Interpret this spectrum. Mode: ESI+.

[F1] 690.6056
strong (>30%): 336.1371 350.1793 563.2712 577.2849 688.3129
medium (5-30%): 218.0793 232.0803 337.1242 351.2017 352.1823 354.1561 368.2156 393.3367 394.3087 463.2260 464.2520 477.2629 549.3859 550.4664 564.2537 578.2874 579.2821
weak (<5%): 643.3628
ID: Ion formula probably C43H80NO5+. Much of the strong signal is not assigned to this ion. Elutes at 1073 s.

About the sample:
Organism or sample type: Fungi
Acquired on: amaZon X
Preparation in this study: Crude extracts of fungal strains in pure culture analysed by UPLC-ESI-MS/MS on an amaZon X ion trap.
Sample: method: UPLC-ESI-MS/MS, amaZon X; material: crude extract of pure fungal culture; setting: root endosphere isolate
Project: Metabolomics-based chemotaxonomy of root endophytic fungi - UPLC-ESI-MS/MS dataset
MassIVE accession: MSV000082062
